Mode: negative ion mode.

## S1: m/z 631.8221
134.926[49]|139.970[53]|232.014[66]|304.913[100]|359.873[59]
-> Likely inorganic or metal-containing ion. Observed at 22 s. Energy setting: 25.

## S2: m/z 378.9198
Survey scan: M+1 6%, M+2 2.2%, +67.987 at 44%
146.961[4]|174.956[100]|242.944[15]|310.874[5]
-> Likely inorganic or metal-containing ion. Observed at 22 s. Energy setting: 25.

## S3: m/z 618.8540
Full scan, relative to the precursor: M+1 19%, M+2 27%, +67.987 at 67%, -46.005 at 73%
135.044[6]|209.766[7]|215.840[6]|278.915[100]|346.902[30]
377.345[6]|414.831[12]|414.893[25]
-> Likely inorganic or metal-containing ion. Observed at 22 s. Energy setting: 25.

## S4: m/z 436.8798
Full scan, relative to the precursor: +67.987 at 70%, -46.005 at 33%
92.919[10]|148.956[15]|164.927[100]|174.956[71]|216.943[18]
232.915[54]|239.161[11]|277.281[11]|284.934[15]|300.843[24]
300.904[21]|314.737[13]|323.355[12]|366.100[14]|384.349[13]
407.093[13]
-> Likely inorganic or metal-containing ion. Observed at 22 s. Energy setting: 25.

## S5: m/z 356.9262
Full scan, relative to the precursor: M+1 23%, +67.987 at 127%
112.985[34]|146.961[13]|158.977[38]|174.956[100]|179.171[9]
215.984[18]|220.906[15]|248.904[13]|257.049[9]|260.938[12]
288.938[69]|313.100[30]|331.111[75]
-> Likely inorganic or metal-containing ion. Observed at 22 s. Energy setting: 25.

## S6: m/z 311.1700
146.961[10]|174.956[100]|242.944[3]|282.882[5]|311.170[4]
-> Ion formula probably C17H27O3S-. This spectrum alone may not be enough to confirm it. Some main peaks are unassigned, so the spectrum may be mixed. The spectrum may be mixed. Observed at 23 s. Energy setting: 25.

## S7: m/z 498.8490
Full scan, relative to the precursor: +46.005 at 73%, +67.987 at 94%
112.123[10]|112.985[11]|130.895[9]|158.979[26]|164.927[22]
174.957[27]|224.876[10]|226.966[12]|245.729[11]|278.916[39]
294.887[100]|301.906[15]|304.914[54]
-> Likely inorganic or metal-containing ion. Observed at 23 s. Energy setting: 25.

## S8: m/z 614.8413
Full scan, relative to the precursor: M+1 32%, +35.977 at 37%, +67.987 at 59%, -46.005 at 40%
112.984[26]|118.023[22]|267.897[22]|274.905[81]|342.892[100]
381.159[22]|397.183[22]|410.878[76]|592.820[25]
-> Likely inorganic or metal-containing ion. Observed at 23 s. Energy setting: 25.

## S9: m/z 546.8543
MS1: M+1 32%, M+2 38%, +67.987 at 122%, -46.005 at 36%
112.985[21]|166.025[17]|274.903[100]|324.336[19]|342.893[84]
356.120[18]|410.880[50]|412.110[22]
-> Likely inorganic or metal-containing ion. Observed at 24 s. Energy setting: 25.

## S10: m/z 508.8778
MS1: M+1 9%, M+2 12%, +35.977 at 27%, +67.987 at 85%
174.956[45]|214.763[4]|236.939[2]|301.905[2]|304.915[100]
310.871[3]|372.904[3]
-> Likely inorganic or metal-containing ion. Observed at 24 s. Energy setting: 25.

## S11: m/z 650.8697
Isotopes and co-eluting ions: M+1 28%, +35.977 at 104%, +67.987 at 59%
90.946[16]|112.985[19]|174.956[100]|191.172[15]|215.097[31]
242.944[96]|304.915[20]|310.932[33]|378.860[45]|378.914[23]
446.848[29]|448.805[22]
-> Likely inorganic or metal-containing ion. Observed at 24 s. Energy setting: 25.

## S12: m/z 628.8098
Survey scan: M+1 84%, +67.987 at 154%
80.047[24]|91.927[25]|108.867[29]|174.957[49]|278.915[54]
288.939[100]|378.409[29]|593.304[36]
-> Likely inorganic or metal-containing ion. Observed at 25 s. Energy setting: 25.

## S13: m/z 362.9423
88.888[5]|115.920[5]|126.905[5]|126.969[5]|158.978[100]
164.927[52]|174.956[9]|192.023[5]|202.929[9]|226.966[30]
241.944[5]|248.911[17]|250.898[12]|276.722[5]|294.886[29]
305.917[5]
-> Likely inorganic or metal-containing ion. The spectrum may be mixed. Observed at 25 s. Energy setting: 25.

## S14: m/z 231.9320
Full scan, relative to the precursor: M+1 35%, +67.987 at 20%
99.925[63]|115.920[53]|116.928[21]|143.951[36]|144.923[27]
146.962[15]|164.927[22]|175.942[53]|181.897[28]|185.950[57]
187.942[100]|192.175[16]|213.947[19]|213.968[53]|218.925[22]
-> Likely inorganic or metal-containing ion. Observed at 25 s. Energy setting: 25.

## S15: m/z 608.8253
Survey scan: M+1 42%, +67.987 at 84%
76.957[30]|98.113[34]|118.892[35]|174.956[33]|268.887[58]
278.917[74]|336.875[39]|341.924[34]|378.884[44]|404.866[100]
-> Likely inorganic or metal-containing ion. Observed at 26 s. Energy setting: 25.

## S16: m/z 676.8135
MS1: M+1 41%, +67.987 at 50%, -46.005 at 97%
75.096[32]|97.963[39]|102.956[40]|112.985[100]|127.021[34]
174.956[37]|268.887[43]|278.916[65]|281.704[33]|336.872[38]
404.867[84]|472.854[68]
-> Likely inorganic or metal-containing ion. Observed at 26 s. Energy setting: 25.

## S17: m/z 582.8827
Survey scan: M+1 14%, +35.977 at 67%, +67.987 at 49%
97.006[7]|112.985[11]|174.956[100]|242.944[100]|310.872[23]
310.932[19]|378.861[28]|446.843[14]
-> Likely inorganic or metal-containing ion. Observed at 27 s. Energy setting: 25.

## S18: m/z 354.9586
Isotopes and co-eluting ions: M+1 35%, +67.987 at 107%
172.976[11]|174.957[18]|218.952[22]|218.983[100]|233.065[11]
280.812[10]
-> Likely inorganic or metal-containing ion. Observed at 27 s. Energy setting: 25.

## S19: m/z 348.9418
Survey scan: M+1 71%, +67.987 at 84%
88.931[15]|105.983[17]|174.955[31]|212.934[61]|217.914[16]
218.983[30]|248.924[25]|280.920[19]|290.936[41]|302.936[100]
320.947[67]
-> Likely inorganic or metal-containing ion. Observed at 27 s. Energy setting: 25.

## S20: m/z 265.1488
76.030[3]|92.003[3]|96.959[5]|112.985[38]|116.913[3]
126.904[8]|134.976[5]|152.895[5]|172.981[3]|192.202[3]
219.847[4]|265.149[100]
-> Likely inorganic or metal-containing ion. Observed at 27 s. Energy setting: 25.

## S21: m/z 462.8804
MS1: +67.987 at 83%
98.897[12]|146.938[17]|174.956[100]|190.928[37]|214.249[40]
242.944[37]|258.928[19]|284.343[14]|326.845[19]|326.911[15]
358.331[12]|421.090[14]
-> Likely inorganic or metal-containing ion. Observed at 28 s. Energy setting: 25.

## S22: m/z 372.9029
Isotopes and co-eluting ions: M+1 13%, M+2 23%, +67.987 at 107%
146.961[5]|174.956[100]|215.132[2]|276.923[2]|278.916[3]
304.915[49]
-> Likely inorganic or metal-containing ion. Observed at 29 s. Energy setting: 25.

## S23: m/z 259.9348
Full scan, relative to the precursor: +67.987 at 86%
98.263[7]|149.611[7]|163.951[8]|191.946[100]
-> Likely inorganic or metal-containing ion. This scan alone may not settle the call. Observed at 29 s. Energy setting: 25.

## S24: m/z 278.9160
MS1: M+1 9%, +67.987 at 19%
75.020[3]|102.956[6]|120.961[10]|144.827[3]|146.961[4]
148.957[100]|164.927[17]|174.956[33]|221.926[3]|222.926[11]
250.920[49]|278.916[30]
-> Likely inorganic or metal-containing ion. Observed at 29 s. Energy setting: 25.

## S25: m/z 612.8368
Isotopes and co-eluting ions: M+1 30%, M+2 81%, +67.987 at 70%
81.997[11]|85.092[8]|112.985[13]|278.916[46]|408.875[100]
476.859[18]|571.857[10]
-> Likely inorganic or metal-containing ion. Observed at 30 s. Energy setting: 25.

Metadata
Source: Homo sapiens
MS platform: ABI Sciex 6600 TripleTOF
Preparation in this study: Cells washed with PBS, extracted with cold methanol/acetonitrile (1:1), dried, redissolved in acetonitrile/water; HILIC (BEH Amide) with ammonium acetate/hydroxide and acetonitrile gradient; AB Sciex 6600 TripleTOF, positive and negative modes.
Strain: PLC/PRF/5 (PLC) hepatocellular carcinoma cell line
Material: Cultured cells
Genotype: circLARP2 knockout
Run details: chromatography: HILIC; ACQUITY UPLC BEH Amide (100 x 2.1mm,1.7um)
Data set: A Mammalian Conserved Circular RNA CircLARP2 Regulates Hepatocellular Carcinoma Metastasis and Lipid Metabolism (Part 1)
